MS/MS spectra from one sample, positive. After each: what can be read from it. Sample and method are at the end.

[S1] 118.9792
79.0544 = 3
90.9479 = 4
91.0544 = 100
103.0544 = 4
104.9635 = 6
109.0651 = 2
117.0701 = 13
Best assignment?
No formula scored well. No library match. RT = 864 s

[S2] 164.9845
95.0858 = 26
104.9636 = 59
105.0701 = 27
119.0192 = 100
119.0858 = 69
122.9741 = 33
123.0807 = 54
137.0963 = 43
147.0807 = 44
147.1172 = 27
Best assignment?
Probably not a sample metabolite as such: iron adduct ion, FeC3H9O4+. A better scan would help confirm this. RT = 865 s

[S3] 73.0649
53.0389 = 3
55.0546 = 100 C4H7+ (H2O lost)
58.0416 = 3
73.0650 = 51 C4H9O+ (precursor)
Identity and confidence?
Ion C4H9O+, likely [M+H]+ of C4H8O; structure open. RT = 866 s.
Chance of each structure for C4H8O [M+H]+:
- Butanone, CCC(C)=O 0.47
- 2-methylpropanal, CC(C)C=O 0.11
- not listed 0.42

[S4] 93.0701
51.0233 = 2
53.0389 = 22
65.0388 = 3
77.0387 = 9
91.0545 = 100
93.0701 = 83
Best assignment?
Composition C7H9+; not identified further. RT = 867 s

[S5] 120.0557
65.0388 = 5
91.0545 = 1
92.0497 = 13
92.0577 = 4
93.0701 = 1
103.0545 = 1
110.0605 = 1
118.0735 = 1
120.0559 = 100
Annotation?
Composition C6H6N3+; not identified further. RT = 868 s

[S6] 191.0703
107.0857 = 4 C8H11+ (C3O3 lost)
131.0858 = 6
145.1015 = 9
149.0964 = 7
163.0756 = 11 C10H11O2+ (CO lost)
163.1120 = 5
173.0601 = 5 C11H9O2+ (H2O lost)
173.0963 = 6
173.1328 = 5
191.0707 = 100 C11H11O3+ (precursor)
What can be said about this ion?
Best ion formula, uncertain: C11H11O3+. RT = 868 s

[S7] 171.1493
72.0445 = 26 C3H6NO+ (C6H13N lost)
83.0857 = 6 C6H11+ (C3H8N2O lost)
89.0711 = 54 C3H9N2O+ (C6H10 lost)
143.0858 = 2
156.0937 = 1
157.0181 = 5
171.1494 = 100 C9H19N2O+ (precursor)
What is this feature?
Ion C9H19N2O+, likely [M+H]+ of C9H18N2O; structure open. RT = 870 s.
Chance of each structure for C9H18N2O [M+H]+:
- 3-Cyclohexyl-1,1-dimethylurea, CN(C)C(=O)NC1CCCCC1 0.20
- not listed 0.80

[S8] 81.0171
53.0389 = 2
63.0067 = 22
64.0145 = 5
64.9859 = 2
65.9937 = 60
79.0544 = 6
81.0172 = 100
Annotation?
Mass differences fit H2O to 63.0067. No formula scored well. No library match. RT = 870 s

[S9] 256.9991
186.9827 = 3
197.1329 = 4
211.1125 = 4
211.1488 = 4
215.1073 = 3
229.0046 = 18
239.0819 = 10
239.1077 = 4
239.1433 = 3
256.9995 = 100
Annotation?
Tentatively 3-amino-6-(2,3-dichlorophenyl)-4H-1,2,4-triazin-5-one, Nc1nnc(-c2cccc(Cl)c2Cl)c(=O)[nH]1 or a related isomer (C9H6Cl2N4O, [M+H]+). RT = 871 s

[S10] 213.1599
88.0759 = 100 C4H10NO+
114.0552 = 6 C5H8NO2+ (C6H13N lost)
131.0817 = 8 C5H11N2O2+ (C6H10 lost)
143.0857 = 3
157.1015 = 5
171.0807 = 3
171.1172 = 4
185.0966 = 5
185.1326 = 4
213.1599 = 50 C11H21N2O2+ (precursor)
Annotation?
[M+H]+ of C11H20N2O2; best candidate, uncertain: N-cyclohexylmorpholine-4-carboxamide, O=C(NC1CCCCC1)N1CCOCC1. RT = 872 s.
Chance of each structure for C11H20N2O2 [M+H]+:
- N-cyclohexylmorpholine-4-carboxamide, O=C(NC1CCCCC1)N1CCOCC1 0.53
- not listed 0.47

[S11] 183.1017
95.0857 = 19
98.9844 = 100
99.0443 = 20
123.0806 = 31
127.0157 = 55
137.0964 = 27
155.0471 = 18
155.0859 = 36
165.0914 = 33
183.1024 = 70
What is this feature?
Ion C10H15O3+, likely [M+H]+ of C10H14O3; structure open. RT = 872 s

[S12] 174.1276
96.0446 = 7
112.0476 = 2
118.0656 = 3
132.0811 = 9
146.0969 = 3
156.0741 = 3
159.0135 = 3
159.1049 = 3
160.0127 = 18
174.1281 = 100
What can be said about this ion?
Ion C12H16N+, likely [M+H]+ of C12H15N; structure open. RT = 872 s

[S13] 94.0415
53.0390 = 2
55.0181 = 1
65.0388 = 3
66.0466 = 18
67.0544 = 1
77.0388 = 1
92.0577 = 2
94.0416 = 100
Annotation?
Mass differences fit CO to 66.0466. Low-mass fragments fit 65.0388 C5H5+, 53.0390 C4H5+. No formula scored well. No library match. RT = 874 s

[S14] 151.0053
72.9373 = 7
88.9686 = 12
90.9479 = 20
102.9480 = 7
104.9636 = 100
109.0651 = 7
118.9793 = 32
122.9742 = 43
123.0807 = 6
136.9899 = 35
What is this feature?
Likely inorganic or metal-containing ion. RT = 874 s

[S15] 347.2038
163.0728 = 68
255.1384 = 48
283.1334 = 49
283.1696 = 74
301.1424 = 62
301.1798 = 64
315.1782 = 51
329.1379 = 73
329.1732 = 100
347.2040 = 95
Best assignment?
Mass differences fit CH4O to 315.1782. No formula scored well. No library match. RT = 874 s

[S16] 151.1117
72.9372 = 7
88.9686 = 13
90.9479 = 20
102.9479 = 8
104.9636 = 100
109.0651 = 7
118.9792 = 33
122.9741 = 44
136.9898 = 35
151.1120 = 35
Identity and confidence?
Best ion formula, uncertain: C10H15O+. Much of the strong signal is not assigned to this ion. RT = 874 s

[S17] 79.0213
61.0109 = 23 C2H5S+ (H2O lost)
62.0187 = 6
62.9902 = 2
63.9979 = 65
79.0213 = 100 C2H7OS+ (precursor)
Best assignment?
Best structure, with high confidence: Dimethyl sulfoxide, C[S+](C)[O-] (C2H6OS, [M+H]+). RT = 875 s.
Chance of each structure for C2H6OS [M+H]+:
- Dimethyl sulfoxide, C[S+](C)[O-] 0.90
- not listed 0.10

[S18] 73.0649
53.0389 = 4
55.0545 = 100 C4H7+ (H2O lost)
58.0416 = 4
73.0649 = 58 C4H9O+ (precursor)
Best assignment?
Ion C4H9O+, likely [M+H]+ of C4H8O; structure open. RT = 877 s.
Chance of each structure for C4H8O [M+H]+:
- Butanone, CCC(C)=O 0.47
- 2-methylpropanal, CC(C)C=O 0.11
- not listed 0.42

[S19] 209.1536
107.0856 = 20 C8H11+
121.1014 = 20 C9H13+ (C4H8O2 lost)
139.1121 = 20 C9H15O+ (C4H6O lost)
149.0964 = 23 C10H13O+ (C3H8O lost)
163.1121 = 29 C11H15O+ (C2H6O lost)
177.0886 = 100
191.0536 = 30
191.1069 = 27
191.1432 = 29 C13H19O+ (H2O lost)
209.1541 = 67 C13H21O2+ (precursor)
Annotation?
Ion C13H21O2+, likely [M+H]+ of C13H20O2; structure open. RT = 877 s

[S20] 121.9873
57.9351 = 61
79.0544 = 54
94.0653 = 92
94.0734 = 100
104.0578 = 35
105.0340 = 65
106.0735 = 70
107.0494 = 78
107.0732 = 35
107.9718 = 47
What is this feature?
No formula scored well. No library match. RT = 879 s

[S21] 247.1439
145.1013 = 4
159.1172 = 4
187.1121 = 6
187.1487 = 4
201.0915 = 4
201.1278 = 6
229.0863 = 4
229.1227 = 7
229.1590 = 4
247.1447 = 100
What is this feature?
Low-mass fragments fit 159.1172 C12H15+, 145.1013 C11H13+. No formula scored well. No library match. RT = 879 s

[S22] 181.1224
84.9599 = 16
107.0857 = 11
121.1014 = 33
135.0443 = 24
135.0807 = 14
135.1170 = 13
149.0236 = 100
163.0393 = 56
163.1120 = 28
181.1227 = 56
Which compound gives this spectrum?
Composition C11H17O2+; not identified further. RT = 880 s

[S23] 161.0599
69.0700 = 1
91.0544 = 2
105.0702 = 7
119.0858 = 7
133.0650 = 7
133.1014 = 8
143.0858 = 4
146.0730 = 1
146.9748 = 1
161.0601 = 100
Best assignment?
Composition C10H9O2+; not identified further. RT = 881 s

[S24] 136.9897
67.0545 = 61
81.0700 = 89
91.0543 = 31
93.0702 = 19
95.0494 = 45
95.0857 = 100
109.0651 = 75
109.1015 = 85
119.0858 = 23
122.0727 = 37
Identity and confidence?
Probably not a sample metabolite as such: iron adduct ion, FeC2H9O3+. A better scan would help confirm this. RT = 881 s

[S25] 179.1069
105.0702 = 11 C8H9+ (C3H6O2 lost)
119.0858 = 19 C9H11+ (C2H4O2 lost)
133.1015 = 33 C10H13+ (CH2O2 lost)
137.0964 = 17 C9H13O+ (C2H2O lost)
151.0758 = 8 C9H11O2+ (C2H4 lost)
151.1121 = 11 C10H15O+ (CO lost)
161.0601 = 23
161.0964 = 22 C11H13O+ (H2O lost)
161.1328 = 10
179.1069 = 100 C11H15O2+ (precursor)
Which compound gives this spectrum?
Ion C11H15O2+, likely [M+H]+ of C11H14O2; structure open. RT = 882 s.
Chance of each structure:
- Loliolide, CC1(C)CC(O)CC2(C)OC(=O)C=C12 as [M+H-H2O]+ 0.19
- 4a,7-dimethyl-6,8a-dihydro-5H-chromen-2-one, CC1=CC2OC(=O)C=CC2(C)CC1 as [M+H]+ 0.04
- not listed 0.77

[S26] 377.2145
107.0857 = 35 C8H11+
109.0652 = 38 C7H9O+
135.0807 = 37 C9H11O+
177.0888 = 63 C7H9N6+
207.0999 = 100 C8H11N6O+
271.1327 = 34
313.1436 = 49
313.1804 = 37
359.1484 = 57
359.1840 = 62
Best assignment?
Likely COCN(CO)c1nc(N(COC)COC)nc(N(COC)COC)n1 (C14H28N6O6, [M+H]+). A better scan would help confirm this. RT = 883 s.
Chance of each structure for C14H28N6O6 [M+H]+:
- COCN(CO)c1nc(N(COC)COC)nc(N(COC)COC)n1 0.89
- not listed 0.11

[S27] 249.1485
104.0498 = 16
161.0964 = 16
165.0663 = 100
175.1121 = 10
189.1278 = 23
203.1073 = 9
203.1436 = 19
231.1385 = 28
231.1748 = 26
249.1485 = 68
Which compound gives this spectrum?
Ion C15H21O3+, likely [M+H]+ of C15H20O3; structure open. RT = 884 s

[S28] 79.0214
61.0109 = 22 C2H5S+ (H2O lost)
62.0187 = 5
62.9902 = 2
63.9979 = 65
79.0213 = 100 C2H7OS+ (precursor)
Best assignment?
Best structure, with high confidence: Dimethyl sulfoxide, C[S+](C)[O-] (C2H6OS, [M+H]+). RT = 886 s.
Chance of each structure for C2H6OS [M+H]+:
- Dimethyl sulfoxide, C[S+](C)[O-] 0.90
- not listed 0.10

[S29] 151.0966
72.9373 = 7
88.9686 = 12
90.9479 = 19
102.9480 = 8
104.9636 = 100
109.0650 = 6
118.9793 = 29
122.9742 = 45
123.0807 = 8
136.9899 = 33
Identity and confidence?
Ion C6H15O4+, likely [M+H]+ of C6H14O4; structure open. Much of the strong signal is not assigned to this ion. RT = 886 s

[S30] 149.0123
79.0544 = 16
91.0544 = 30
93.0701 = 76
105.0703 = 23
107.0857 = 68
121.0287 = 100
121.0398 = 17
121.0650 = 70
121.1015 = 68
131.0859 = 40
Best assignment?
No formula scored well. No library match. RT = 886 s

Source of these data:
Mass spectrometer: Q Exactive HF
Study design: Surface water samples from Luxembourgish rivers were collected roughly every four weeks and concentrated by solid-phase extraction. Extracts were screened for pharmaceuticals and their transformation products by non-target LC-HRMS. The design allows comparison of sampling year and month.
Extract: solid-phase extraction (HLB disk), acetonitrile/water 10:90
Material: river surface water
Method: LC-HRMS Q Exactive HF, positive mode
Setting: river, Luxembourg monitoring
Study: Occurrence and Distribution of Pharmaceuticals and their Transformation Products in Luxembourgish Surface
